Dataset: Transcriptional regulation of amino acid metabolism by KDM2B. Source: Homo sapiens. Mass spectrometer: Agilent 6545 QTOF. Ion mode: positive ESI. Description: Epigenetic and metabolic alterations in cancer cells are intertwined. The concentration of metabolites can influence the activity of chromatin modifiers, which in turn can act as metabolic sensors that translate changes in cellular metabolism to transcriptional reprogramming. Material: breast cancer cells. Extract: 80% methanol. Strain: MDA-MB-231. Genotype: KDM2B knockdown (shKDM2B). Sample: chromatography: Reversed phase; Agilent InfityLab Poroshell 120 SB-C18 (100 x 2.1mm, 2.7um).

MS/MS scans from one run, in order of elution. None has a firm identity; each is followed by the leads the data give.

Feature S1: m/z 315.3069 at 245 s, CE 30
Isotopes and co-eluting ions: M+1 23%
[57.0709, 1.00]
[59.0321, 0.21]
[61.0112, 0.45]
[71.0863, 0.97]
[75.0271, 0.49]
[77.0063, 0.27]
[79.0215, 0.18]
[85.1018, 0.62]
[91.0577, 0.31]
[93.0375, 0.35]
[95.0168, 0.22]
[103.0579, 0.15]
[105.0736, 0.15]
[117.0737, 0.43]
Fragments with one fitting formula: 85.1018 C6H13+, 71.0863 C5H11+. Formula: undetermined. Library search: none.

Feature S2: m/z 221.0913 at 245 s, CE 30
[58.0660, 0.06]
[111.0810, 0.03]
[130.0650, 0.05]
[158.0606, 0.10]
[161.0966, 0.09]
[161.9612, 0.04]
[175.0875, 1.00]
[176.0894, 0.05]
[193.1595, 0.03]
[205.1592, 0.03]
[M+H]+ of C11H12N2O3; best candidate, uncertain: Oxindolylalanine, NC(CC1C(=O)Nc2ccccc21)C(=O)O.
Assigned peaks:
- 58.0660 = C3H8N+
- 130.0650 = C9H8N+
- 158.0606 = C10H8NO+
- 175.0875 = C10H11N2O+
Chance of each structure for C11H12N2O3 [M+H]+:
- 68% Oxindolylalanine, NC(CC1C(=O)Nc2ccccc21)C(=O)O
- 32% other

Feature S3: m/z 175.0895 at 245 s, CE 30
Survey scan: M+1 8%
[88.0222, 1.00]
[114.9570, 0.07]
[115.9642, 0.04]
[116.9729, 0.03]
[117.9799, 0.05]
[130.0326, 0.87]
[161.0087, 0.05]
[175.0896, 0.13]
Likely formula C7H14N2OS ([M+H]+, ion C7H15N2OS+).
Assigned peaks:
- 88.0222 = C3H6NS+
- 130.0326 = C5H8NOS+
- 175.0896 = precursor
Chance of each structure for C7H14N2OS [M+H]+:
- 37% N,N-dimethylmorpholine-4-carbothioamide, CN(C)C(=S)N1CCOCC1
- 63% other

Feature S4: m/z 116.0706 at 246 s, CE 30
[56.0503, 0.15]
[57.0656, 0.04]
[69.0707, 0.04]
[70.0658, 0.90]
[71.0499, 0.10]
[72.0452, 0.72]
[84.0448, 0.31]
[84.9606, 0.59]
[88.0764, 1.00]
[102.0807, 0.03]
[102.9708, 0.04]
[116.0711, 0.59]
Likely formula C5H9NO2 ([M+H]+, ion C5H10NO2+).
Assigned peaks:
- 56.0503 = C3H6N+
- 70.0658 = C4H8N+
- 71.0499 = C4H7O+
- 72.0452 = C3H6NO+
- 84.0448 = C4H6NO+
- 88.0764 = C4H10NO+
- 116.0711 = precursor

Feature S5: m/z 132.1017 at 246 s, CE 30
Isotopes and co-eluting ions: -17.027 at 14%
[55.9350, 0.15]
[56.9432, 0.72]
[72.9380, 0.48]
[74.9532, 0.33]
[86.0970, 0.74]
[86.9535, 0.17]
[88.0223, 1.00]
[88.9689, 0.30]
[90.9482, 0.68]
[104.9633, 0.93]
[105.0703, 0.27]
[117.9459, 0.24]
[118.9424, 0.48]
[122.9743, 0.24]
Ion formula C6H14NO2+; adduct and structure open. Some main peaks are unassigned, so the spectrum may be mixed.

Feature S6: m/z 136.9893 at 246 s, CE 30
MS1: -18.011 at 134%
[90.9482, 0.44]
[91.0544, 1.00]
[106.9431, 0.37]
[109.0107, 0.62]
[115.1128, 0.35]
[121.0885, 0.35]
Likely inorganic or metal-containing ion. A better scan would help confirm this.

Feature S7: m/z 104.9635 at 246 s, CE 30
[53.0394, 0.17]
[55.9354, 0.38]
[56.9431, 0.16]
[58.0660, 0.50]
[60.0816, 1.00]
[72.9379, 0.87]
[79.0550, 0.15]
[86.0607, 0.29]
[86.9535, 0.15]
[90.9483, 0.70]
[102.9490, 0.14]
Reads as iron adduct ion (FeCH5O2+).

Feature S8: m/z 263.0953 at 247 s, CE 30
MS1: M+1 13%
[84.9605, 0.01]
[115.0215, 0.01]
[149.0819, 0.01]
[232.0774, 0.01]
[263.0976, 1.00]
Best ion formula, uncertain: C12H15N4OS+.

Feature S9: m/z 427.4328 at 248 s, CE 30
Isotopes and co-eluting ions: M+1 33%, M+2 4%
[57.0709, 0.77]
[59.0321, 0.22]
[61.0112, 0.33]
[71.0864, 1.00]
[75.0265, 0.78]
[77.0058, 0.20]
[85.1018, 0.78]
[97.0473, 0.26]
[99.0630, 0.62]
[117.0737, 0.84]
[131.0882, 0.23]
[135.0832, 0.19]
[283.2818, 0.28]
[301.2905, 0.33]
Fragments with one fitting formula: 85.1018 C6H13+, 71.0864 C5H11+. Formula: undetermined. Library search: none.

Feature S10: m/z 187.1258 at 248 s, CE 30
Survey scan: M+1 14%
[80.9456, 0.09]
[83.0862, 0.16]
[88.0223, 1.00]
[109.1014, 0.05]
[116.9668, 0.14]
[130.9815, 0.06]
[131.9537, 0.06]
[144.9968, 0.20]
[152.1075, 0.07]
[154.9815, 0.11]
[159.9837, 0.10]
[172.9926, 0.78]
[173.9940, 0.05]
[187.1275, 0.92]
Likely formula C9H18N2S ([M+H]+, ion C9H19N2S+).

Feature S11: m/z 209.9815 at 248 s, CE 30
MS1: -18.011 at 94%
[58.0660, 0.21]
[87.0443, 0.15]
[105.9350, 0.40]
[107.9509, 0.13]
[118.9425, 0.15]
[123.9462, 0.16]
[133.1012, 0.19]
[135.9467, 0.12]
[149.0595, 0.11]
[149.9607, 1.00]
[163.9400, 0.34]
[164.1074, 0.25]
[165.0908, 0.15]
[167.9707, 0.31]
Likely inorganic or metal-containing ion.

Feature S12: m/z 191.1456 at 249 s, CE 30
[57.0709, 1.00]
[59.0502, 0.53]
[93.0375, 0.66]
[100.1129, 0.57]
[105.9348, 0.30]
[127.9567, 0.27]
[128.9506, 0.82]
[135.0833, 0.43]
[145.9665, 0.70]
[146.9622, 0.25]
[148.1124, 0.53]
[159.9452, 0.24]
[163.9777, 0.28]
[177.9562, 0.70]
Neutral losses: C4H8 to 135.0833. Formula: undetermined. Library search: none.

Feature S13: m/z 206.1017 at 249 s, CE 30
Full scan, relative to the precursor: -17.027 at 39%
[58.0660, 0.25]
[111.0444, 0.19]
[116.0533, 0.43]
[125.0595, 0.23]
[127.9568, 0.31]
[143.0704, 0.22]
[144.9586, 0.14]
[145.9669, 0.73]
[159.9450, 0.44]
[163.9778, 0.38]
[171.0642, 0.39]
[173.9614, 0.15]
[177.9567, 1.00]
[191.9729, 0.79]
Ion formula C8H16NO5+; adduct and structure open. Some main peaks are unassigned, so the spectrum may be mixed.

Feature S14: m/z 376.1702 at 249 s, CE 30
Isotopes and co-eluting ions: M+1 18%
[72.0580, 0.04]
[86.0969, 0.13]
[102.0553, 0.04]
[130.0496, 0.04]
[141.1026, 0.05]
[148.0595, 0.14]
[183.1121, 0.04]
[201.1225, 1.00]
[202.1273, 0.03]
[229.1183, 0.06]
Ion formula C15H26N3O8+; adduct and structure open. A better scan would help confirm this.

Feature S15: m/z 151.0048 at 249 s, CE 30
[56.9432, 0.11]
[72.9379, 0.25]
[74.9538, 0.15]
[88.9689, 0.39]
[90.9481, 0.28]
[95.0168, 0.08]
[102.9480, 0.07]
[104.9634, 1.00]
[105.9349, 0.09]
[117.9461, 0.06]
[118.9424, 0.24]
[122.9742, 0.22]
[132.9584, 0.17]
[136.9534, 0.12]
Likely inorganic or metal-containing ion.
